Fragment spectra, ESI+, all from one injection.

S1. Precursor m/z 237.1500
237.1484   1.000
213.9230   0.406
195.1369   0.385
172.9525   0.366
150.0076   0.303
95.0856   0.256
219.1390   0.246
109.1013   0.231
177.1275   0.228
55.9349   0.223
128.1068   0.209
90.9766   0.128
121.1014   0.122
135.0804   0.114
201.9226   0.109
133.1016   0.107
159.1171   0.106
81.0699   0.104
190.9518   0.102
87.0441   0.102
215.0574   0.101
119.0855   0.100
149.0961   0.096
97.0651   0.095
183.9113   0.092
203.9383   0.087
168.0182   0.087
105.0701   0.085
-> Mass differences fit H2O to 219.1390. By mass alone: 159.1171 C12H15+, 149.0961 C10H13O+, 135.0804 C9H11O+, 133.1016 C10H13+, 121.1014 C9H13+, 119.0855 C9H11+, 109.1013 C8H13+, 105.0701 C8H9+, 97.0651 C6H9O+, 95.0856 C7H11+, 87.0441 C4H7O2+, 81.0699 C6H9+. tR 42 s.

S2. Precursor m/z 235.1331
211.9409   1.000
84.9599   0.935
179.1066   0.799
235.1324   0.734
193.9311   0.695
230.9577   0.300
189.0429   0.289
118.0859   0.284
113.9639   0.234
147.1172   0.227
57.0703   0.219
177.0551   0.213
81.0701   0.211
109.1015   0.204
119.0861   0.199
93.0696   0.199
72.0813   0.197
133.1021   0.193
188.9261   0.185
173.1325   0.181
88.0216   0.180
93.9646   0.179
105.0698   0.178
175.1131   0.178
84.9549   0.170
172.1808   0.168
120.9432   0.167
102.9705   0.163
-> Mass differences fit C2H4O2 to 175.1131. By mass alone: 173.1325 C13H17+, 147.1172 C11H15+, 119.0861 C9H11+, 109.1015 C8H13+, 105.0698 C8H9+, 93.0696 C7H9+, 81.0701 C6H9+, 72.0813 C4H10N+, 57.0703 C4H9+. tR 71 s.

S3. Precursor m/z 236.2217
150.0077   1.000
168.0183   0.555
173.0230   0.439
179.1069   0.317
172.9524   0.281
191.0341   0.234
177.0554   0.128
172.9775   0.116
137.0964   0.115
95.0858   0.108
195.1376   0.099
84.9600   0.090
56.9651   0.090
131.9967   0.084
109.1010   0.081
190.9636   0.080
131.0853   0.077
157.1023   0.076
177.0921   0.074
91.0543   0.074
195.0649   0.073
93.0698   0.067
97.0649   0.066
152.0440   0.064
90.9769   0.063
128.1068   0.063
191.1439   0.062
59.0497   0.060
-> Unknown. tR 206 s.

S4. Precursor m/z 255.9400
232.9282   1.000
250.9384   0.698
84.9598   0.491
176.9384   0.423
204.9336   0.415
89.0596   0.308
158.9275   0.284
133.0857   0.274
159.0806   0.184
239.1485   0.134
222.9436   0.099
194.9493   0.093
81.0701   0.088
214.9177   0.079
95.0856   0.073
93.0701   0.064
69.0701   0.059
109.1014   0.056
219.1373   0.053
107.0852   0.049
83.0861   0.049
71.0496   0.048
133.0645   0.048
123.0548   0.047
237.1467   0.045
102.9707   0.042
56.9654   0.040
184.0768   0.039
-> Likely inorganic or metal-containing ion. Estimated probability 0.80. tR 243 s.

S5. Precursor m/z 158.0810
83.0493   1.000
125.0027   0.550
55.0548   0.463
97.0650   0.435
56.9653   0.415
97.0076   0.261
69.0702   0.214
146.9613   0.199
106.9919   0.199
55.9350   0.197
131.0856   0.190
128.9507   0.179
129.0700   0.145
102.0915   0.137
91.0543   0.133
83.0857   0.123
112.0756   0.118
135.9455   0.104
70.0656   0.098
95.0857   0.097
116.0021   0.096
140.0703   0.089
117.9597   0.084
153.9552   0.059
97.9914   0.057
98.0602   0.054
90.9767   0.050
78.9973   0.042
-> C7H12NO3+; most likely C7H11NO3 as [M+H]+. No structure assigned. tR 250 s.

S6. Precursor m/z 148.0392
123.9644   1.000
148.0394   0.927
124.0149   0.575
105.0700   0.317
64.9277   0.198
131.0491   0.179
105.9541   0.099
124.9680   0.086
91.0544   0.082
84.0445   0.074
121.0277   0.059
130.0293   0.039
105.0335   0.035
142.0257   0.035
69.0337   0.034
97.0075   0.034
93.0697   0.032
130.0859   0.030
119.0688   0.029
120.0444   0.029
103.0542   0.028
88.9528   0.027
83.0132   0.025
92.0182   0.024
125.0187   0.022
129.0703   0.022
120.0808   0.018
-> Ion formula probably C8H6NO2+. This spectrum alone may not be enough to confirm it. Much of the strong signal is not assigned to this ion. tR 288 s.

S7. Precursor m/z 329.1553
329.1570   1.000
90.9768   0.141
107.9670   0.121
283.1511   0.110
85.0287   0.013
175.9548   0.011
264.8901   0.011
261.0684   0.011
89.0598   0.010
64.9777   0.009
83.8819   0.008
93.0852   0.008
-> Mass differences fit CH2O2 to 283.1511. By mass alone: 89.0598 C4H9O2+, 85.0287 C4H5O2+. tR 443 s.

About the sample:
Instrument: Q Exactive
Study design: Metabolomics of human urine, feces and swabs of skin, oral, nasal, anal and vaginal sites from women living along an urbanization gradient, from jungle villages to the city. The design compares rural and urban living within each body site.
Method: C18 positive ESI, Q Exactive
Run type: blank
Project: Amerindians UrbanizationGradient
Repository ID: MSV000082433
